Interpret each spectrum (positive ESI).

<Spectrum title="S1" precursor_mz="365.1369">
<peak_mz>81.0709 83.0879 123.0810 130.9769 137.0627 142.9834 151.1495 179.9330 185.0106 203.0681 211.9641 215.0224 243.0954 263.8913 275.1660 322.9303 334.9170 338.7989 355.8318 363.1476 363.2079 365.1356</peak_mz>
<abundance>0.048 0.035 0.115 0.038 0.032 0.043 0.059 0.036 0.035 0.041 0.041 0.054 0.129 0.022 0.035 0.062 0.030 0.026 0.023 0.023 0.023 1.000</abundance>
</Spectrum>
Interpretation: Best ion formula, uncertain: C20H22NaO5+. Another ion of the same compound would help confirm this. RT 8.1 min.

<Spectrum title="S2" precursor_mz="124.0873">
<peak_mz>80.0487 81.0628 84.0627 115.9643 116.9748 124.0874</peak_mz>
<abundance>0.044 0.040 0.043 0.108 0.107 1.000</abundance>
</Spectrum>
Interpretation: Best ion formula, uncertain: C6H10N3+. A better scan would help confirm this. RT 8.2 min.

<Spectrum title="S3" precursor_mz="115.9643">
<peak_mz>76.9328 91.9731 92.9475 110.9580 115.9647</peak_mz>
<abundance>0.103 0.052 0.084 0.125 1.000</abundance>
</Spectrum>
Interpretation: Reads as inorganic or metal-containing ion. RT 8.2 min.

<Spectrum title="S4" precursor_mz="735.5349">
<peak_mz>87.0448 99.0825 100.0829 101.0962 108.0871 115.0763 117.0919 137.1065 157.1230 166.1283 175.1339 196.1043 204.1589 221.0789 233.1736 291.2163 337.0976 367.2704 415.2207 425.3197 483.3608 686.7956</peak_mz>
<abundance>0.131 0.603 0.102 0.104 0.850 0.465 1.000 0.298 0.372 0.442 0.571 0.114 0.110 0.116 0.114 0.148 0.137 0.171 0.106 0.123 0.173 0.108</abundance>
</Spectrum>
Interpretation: By mass alone: 157.1230 C9H17O2+, 117.0919 C6H13O2+, 115.0763 C6H11O2+, 101.0962 C6H13O+, 87.0448 C4H7O2+. No formula scored well. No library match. RT 8.3 min.

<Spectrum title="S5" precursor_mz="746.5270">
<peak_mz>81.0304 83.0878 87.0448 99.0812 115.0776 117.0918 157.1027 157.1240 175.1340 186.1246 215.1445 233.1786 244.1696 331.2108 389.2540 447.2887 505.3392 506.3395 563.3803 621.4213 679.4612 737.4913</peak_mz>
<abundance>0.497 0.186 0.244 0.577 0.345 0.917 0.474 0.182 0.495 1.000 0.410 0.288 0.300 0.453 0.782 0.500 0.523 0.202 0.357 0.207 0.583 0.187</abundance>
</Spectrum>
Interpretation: By mass alone: 117.0918 C6H13O2+, 99.0812 C6H11O+, 87.0448 C4H7O2+. No formula scored well. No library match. RT 8.3 min.

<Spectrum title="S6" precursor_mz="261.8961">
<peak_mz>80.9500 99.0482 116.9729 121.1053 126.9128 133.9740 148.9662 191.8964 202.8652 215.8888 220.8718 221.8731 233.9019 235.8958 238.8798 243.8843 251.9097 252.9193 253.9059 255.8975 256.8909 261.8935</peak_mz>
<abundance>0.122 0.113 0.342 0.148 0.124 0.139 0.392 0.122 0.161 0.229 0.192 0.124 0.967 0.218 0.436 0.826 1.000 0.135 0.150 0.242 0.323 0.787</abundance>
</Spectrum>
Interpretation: Reads as inorganic or metal-containing ion. RT 8.3 min.

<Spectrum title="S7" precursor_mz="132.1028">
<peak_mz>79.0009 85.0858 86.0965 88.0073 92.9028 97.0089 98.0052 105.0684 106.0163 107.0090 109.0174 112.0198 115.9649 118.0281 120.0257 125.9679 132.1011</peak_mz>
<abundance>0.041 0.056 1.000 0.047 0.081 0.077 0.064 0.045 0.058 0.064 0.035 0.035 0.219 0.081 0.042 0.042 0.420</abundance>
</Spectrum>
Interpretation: Ion C6H14NO2+, likely [M+H]+ of C6H13NO2; structure open. Likely class: Carboxylic acids and derivatives. A better scan would help confirm this. RT 8.4 min.
Fragment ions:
86.0965: C5H12N+ (loss of CH2O2)
132.1011: precursor

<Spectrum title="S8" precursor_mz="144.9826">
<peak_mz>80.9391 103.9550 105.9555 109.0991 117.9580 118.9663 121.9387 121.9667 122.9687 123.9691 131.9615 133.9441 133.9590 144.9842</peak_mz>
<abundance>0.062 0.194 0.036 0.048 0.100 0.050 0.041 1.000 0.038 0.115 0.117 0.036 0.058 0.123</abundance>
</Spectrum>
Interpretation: Reads as inorganic or metal-containing ion. RT 8.4 min.

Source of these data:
Species: Homo sapiens
Mass spectrometer: maXis
Sample metadata: material: stool; cesarean delivery: No; extract: 90% ethanol; clinical group: rotavirus vaccine responder; treatment: antibiotic use: Never
Dataset: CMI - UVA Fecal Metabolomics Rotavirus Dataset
